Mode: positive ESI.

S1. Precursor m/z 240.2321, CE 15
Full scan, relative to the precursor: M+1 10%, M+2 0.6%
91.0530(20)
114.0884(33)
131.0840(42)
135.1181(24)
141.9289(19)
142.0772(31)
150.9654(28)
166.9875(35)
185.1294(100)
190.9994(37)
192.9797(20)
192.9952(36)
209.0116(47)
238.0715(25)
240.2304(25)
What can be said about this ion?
Composition C15H30NO+; not identified further. May be an in-source fragment. Much of the strong signal is not assigned to this ion. Retention time: 1848 s.

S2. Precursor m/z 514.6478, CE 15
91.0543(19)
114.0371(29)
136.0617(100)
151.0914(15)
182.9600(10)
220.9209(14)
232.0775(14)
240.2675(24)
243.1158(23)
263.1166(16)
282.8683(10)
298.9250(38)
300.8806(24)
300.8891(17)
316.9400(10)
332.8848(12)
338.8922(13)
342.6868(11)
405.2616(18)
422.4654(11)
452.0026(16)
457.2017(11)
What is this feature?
Unknown. The spectrum may be mixed. Retention time: 1849 s.

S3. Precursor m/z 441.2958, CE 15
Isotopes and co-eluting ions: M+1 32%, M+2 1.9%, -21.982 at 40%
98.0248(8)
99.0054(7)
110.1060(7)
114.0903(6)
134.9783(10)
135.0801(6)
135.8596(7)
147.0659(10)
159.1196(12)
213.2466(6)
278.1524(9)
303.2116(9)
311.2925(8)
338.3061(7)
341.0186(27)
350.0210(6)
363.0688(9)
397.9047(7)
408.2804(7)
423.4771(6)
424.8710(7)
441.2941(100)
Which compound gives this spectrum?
Small ions: 98.0248 C4H4NO2+. Retention time: 1849 s.

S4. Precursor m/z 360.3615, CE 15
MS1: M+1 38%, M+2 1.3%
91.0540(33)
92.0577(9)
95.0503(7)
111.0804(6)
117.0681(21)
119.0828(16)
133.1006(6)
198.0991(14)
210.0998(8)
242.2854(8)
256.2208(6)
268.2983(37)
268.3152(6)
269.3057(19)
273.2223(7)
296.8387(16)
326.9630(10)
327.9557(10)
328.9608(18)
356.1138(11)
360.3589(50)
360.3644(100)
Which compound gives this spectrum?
Tentatively Cetalkonium, CCCCCCCCCCCCCCCC[N+](C)(C)Cc1ccccc1 or a related isomer (C25H46N, [M]+). Retention time: 1850 s.

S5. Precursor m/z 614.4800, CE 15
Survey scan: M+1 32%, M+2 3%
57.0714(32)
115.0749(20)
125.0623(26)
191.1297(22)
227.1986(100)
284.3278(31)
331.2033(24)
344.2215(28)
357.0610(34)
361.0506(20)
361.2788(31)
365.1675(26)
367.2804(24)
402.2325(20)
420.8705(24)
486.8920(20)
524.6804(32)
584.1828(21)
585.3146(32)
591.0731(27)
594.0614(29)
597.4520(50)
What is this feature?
Mass differences fit NH3 to 597.4520. Small ions: 57.0714 C4H9+. Retention time: 1852 s.

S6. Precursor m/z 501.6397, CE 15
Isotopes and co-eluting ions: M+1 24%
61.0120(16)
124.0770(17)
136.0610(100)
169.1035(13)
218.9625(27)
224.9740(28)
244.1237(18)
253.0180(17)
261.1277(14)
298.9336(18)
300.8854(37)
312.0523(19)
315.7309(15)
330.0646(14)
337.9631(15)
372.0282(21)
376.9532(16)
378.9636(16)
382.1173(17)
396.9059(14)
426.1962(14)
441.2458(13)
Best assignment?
Small ions: 124.0770 C7H10NO+. Retention time: 1854 s.

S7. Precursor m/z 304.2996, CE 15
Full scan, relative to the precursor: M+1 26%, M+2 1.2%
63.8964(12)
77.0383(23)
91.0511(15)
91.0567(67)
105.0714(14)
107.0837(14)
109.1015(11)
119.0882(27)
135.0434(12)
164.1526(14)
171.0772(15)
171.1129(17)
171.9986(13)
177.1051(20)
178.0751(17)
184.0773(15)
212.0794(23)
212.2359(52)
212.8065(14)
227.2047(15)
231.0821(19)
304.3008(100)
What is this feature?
Tentative composition C21H38N+. Much of the strong signal is not assigned to this ion. Retention time: 1856 s.

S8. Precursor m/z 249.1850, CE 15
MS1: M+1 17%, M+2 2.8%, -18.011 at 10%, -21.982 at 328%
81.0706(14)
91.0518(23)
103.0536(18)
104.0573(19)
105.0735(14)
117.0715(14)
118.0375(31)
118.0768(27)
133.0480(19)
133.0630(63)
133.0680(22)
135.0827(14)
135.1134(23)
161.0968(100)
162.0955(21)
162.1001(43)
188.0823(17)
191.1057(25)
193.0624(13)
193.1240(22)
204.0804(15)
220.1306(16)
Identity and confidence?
Tentative composition C16H25O2+. Much of the strong signal is not assigned to this ion. Retention time: 1857 s.

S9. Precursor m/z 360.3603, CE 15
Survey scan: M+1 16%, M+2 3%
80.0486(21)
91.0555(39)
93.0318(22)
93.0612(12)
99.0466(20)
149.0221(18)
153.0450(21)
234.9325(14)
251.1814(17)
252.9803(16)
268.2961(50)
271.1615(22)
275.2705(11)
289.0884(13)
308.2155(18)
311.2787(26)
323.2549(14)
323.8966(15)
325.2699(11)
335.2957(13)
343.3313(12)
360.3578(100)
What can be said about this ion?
Tentatively Cetalkonium, CCCCCCCCCCCCCCCC[N+](C)(C)Cc1ccccc1 or a related isomer (C25H46N, [M]+). Retention time: 1859 s.

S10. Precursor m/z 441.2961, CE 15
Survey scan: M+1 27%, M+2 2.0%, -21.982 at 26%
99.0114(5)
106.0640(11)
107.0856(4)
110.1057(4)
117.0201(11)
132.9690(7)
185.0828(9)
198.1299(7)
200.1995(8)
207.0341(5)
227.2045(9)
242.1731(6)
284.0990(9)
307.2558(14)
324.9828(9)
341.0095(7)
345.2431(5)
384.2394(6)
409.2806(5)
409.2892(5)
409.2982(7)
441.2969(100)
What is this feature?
Small ions: 107.0856 C8H11+. Retention time: 1860 s.

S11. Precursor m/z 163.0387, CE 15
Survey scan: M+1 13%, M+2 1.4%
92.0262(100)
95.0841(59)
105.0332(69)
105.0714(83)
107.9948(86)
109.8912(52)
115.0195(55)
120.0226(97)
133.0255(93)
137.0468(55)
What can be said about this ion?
Tentative composition C9H7O3+. This scan alone may not settle the call. Much of the strong signal is not assigned to this ion. Retention time: 1860 s.

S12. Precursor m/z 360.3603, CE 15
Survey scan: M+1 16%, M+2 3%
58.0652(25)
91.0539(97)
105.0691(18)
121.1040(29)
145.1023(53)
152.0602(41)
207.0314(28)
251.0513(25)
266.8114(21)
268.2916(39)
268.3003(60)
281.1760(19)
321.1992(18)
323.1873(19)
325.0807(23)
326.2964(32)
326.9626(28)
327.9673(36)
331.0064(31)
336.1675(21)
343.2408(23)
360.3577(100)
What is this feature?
Tentatively Cetalkonium, CCCCCCCCCCCCCCCC[N+](C)(C)Cc1ccccc1 or a related isomer (C25H46N, [M]+). Much of the strong signal is not assigned to this ion. Retention time: 1860 s.

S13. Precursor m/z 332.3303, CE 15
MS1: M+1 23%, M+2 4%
67.0543(4) C5H7+
90.9766(3)
91.0543(16) C7H7+
103.0537(2) C8H7+
105.0703(3) C8H9+
117.0707(2) C9H9+
127.0764(3)
208.8355(2)
224.9340(2)
240.2680(45) C16H34N+ (C7H8 lost)
241.2733(20)
241.2784(5)
262.1845(2)
274.2616(4)
288.8242(4)
291.2100(3)
293.0515(3)
297.2078(3)
302.1052(3)
304.0512(3)
316.1229(4)
332.3296(100) C23H42N+ (precursor)
Annotation?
Tentatively Benzyl-dimethyl-tetradecylammonium, CCCCCCCCCCCCCC[N+](C)(C)Cc1ccccc1 or a related isomer (C23H42N, [M]+). Likely class: Benzene and substituted derivatives. Retention time: 1865 s.
Ranked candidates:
  Benzyl-dimethyl-tetradecylammonium, CCCCCCCCCCCCCC[N+](C)(C)Cc1ccccc1 as [M]+ 0.62
  N-benzylhexadecan-1-amine, CCCCCCCCCCCCCCCCNCc1ccccc1 as [M+H]+ 0.03
  not listed 0.35

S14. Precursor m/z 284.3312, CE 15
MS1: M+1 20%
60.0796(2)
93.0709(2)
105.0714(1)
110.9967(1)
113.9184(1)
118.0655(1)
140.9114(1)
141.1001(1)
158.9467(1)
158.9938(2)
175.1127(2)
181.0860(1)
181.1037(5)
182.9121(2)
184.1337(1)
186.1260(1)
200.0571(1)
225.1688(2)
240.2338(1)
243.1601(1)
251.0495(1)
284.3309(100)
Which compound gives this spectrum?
Small ions: 60.0796 C3H10N+. Retention time: 1865 s.

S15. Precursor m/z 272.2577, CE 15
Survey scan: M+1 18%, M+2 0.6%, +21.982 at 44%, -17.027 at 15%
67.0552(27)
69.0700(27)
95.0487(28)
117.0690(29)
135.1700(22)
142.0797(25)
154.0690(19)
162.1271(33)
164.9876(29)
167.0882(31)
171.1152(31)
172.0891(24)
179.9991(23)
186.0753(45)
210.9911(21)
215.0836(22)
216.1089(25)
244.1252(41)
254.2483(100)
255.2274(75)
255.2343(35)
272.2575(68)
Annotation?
Tentative composition C16H34NO2+. Much of the strong signal is not assigned to this ion. Retention time: 1865 s.

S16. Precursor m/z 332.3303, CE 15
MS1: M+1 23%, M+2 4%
91.0548(57) C7H7+
92.0597(5)
117.0696(3) C9H9+
121.1025(4) C9H13+
140.0109(5)
143.0927(3)
154.0882(5)
160.0702(4)
160.1117(4)
173.0948(4)
220.1171(5)
240.2688(65) C16H34N+ (C7H8 lost)
241.2692(10)
244.0879(3)
254.9899(3)
282.8717(5)
284.7272(4)
289.2555(9)
298.2787(4)
305.2834(5)
316.0726(3)
332.3300(100) C23H42N+ (precursor)
What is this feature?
Tentatively Benzyl-dimethyl-tetradecylammonium, CCCCCCCCCCCCCC[N+](C)(C)Cc1ccccc1 or a related isomer (C23H42N, [M]+). Likely class: Benzene and substituted derivatives. This scan alone may not settle the call. Retention time: 1865 s.
Ranked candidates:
  Benzyl-dimethyl-tetradecylammonium, CCCCCCCCCCCCCC[N+](C)(C)Cc1ccccc1 as [M]+ 0.58
  N-benzylhexadecan-1-amine, CCCCCCCCCCCCCCCCNCc1ccccc1 as [M+H]+ 0.07
  Piptamine(antibiotic), CCCCCCCCCCCCCCCN(C)Cc1ccccc1 as [M+H]+ 0.04
  not listed 0.31

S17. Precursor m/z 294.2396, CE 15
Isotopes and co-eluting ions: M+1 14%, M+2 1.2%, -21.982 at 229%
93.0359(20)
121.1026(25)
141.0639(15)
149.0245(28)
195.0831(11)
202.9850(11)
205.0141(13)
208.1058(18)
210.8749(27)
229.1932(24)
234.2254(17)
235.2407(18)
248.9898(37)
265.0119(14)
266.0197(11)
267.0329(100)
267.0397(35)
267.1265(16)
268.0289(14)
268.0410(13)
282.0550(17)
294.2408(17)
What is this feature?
Tentative composition C16H33NNaO2+. This ion alone may not settle the call. Much of the strong signal is not assigned to this ion. Retention time: 1866 s.

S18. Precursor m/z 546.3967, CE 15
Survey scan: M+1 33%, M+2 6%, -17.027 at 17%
89.0590(21)
89.0627(22)
91.0560(27)
99.0446(17) C5H7O2+
114.0927(20)
117.0711(22) C9H9+
121.0636(76) C8H9O+
133.0843(53)
163.1144(20)
163.1524(21)
177.1103(19)
193.0136(43) C9H5O5+
247.1982(19)
247.2062(100) C17H27O+
257.2498(16)
291.2293(43) C19H31O2+
403.2319(40) C20H35O8+ (C9H21N lost)
480.1173(21)
486.9713(21)
521.5313(20)
529.3708(58) C29H53O8+ (NH3 lost)
546.3956(36) C29H56NO8+ (precursor)
Best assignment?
Tentative composition C29H56NO8+. This scan alone may not settle the call. Retention time: 1867 s.
Ranked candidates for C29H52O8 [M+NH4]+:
  CCCCCCCCCc1ccc(OCCOCCOCCOCCOCCOCCOCCO)cc1 0.28
  not listed 0.72

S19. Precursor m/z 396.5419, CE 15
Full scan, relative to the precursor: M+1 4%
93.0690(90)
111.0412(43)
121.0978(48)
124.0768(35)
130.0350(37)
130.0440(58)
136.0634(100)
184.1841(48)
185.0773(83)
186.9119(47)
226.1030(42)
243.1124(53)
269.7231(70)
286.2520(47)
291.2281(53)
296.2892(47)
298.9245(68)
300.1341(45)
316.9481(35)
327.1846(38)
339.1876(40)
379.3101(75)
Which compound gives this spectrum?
Small ions: 124.0768 C7H10NO+. Retention time: 1867 s.

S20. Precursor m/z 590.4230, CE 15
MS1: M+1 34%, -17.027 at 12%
89.0602(40)
95.0828(18)
95.0870(24) C7H11+
119.0842(47) C9H11+
121.0662(59)
133.0837(28)
147.0786(14) C10H11O+
165.0945(35)
177.1120(32)
247.2038(86) C17H27O+
255.1610(15)
291.2317(83) C19H31O2+
292.2313(17)
307.3007(16) C21H39O+
315.1761(15)
390.4189(18)
398.0081(16)
447.2585(23) C22H39O9+ (C9H21N lost)
471.3531(17)
573.3929(100) C31H57O9+ (NH3 lost)
574.3992(25)
590.4181(43) C31H60NO9+ (precursor)
What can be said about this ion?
[M+NH4]+ of C31H56O9; best candidate, uncertain: CCCCCCCCCc1ccc(OCCOCCOCCOCCOCCOCCOCCOCCO)cc1. Retention time: 1867 s.
Ranked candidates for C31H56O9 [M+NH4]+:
  CCCCCCCCCc1ccc(OCCOCCOCCOCCOCCOCCOCCOCCO)cc1 0.51
  not listed 0.49

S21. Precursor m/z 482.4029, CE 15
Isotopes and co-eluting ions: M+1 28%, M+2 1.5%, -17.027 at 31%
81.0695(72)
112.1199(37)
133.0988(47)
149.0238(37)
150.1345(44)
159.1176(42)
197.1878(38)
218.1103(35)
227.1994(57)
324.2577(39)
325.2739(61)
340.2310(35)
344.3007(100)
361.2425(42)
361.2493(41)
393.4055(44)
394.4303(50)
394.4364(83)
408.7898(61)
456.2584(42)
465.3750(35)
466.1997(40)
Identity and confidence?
Candidate ion formulas, none certain: C29H56NO2S+ (52% of fragment height). Mass differences fit NH3 to 465.3750. Retention time: 1868 s.

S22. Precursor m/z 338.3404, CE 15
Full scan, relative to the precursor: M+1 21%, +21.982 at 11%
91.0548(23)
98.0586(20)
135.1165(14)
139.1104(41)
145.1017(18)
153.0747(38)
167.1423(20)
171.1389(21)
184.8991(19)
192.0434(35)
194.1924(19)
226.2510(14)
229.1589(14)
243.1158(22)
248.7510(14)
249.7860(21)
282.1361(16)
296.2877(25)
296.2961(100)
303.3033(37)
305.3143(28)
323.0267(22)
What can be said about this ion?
Tentative composition C22H44NO+. Retention time: 1869 s.

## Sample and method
Acquired on: Waters SYNAPT G2-S
